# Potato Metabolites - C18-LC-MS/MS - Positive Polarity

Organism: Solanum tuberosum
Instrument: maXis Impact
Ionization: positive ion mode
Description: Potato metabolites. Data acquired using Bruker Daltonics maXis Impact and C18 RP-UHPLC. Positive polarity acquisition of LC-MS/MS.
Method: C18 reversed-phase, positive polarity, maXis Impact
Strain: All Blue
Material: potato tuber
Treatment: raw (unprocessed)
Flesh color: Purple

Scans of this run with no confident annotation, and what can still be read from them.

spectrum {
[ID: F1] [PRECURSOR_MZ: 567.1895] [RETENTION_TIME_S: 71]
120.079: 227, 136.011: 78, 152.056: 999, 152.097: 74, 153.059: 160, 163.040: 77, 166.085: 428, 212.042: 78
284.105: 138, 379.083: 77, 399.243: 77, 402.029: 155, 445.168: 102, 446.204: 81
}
Ion formula probably C20H27N10O10+. Another ion of the same compound would help confirm this.
Peak assignments: 166.085 C7H10N4O+•; 379.083 C10H15N6O10+

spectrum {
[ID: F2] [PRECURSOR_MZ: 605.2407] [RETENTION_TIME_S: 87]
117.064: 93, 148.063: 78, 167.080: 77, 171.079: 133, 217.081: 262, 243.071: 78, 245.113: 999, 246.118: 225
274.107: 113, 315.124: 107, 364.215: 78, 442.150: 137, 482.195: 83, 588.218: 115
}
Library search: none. No formula scored well.

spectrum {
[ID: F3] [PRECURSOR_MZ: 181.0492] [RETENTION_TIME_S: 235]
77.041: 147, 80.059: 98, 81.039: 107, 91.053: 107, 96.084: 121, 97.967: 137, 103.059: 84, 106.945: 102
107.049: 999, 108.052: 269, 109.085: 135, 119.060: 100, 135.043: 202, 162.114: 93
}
The ion is C9H9O4+.

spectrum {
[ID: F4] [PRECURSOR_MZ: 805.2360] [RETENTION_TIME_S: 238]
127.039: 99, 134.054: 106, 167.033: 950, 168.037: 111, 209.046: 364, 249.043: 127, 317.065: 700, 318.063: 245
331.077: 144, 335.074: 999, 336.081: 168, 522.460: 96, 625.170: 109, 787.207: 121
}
The ion is C34H45O22+. A better scan would help confirm this.

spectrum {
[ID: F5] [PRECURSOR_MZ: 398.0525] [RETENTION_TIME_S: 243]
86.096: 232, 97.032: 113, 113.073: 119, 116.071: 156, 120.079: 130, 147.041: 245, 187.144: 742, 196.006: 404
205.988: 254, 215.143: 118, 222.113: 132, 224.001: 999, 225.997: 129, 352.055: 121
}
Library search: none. No formula scored well. Fragments with one fitting formula: 86.096 C5H12N+. Possible markers: 86.096 (leucine or isoleucine immonium).

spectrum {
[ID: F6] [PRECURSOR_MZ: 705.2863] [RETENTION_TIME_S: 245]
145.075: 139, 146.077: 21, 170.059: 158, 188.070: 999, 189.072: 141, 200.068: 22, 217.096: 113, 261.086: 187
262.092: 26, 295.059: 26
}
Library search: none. No formula scored well. Fragments with one fitting formula: 145.075 C9H9N2+.

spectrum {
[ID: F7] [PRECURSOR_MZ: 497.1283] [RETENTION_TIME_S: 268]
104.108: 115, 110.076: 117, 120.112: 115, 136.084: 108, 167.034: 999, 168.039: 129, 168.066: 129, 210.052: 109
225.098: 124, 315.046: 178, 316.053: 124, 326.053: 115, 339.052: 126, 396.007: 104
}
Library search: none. No formula scored well. Fragments with one fitting formula: 168.066 C8H10NO3+, 120.112 C4H14N3O+, 104.108 C5H14NO+.

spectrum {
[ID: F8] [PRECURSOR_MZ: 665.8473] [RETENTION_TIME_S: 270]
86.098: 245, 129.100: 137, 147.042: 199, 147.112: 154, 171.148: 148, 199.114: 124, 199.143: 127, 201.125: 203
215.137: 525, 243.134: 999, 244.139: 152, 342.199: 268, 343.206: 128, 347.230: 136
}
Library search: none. No formula scored well. Fragments with one fitting formula: 147.112 C6H15N2O2+.

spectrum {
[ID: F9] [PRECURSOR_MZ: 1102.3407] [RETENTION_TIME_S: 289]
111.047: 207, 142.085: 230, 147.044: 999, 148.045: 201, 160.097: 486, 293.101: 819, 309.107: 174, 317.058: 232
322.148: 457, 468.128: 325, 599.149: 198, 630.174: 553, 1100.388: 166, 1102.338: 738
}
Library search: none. No formula scored well. Fragments with one fitting formula: 160.097 C7H14NO3+.

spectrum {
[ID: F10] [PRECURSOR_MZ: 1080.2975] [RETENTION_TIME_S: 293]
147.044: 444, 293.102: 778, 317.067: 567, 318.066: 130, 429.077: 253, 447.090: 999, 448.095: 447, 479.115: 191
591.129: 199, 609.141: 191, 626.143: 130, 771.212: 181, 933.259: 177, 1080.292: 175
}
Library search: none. No formula scored well.

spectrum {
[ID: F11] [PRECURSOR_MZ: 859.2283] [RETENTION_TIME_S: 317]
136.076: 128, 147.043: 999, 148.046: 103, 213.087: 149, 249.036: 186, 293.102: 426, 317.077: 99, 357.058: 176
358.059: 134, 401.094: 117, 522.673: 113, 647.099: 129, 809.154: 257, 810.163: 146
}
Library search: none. No formula scored well. Fragments with one fitting formula: 136.076 C8H10NO+.

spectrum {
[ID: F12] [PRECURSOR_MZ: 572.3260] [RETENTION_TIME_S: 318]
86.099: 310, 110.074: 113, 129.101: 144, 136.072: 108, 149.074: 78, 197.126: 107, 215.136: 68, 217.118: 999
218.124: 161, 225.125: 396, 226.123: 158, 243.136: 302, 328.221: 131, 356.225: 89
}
Ion C26H46N5O9+, likely [M+H]+ of C26H45N5O9; structure open.
Peak assignments: 136.072 C3H10N3O3+; 197.126 C8H15N5O+•; 217.118 C9H17N2O4+; 225.125 C14H15N3+•; 226.123 C15H16NO+; 243.136 C14H17N3O+•; 328.221 C16H30N3O4+

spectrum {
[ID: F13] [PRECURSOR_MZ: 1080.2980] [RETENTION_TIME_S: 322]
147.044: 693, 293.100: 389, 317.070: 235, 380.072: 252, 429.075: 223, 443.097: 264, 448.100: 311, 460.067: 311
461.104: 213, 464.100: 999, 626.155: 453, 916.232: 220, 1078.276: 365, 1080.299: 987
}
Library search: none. No formula scored well.

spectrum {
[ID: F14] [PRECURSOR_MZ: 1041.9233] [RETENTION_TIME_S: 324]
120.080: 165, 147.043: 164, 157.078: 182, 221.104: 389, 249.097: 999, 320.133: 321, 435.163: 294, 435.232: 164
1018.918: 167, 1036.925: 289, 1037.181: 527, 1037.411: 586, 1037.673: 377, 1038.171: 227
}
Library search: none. No formula scored well. Fragments with one fitting formula: 120.080 C8H10N+. Possible markers: 120.080 (phenylalanine immonium).

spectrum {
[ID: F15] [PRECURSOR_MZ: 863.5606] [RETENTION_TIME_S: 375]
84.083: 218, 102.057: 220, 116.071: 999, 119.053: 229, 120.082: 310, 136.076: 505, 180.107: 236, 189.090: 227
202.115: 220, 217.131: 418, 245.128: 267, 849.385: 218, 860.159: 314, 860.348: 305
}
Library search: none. No formula scored well. Fragments with one fitting formula: 136.076 C8H10NO+, 116.071 C5H10NO2+. Possible markers: 136.076 (tyrosine immonium).

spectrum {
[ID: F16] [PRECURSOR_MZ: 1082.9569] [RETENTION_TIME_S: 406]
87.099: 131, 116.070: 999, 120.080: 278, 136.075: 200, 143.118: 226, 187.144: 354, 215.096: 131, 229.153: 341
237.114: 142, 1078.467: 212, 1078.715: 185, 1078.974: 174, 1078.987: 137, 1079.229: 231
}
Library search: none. No formula scored well. Fragments with one fitting formula: 143.118 C7H15N2O+, 120.080 C8H10N+, 116.070 C5H10NO2+. Possible markers: 120.080 (phenylalanine immonium).

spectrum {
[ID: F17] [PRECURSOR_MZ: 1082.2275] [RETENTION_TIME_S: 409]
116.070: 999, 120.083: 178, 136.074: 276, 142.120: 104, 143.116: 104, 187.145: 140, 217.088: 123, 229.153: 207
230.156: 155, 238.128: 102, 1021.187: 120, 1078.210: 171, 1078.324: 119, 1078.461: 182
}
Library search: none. No formula scored well. Fragments with one fitting formula: 116.070 C5H10NO2+.
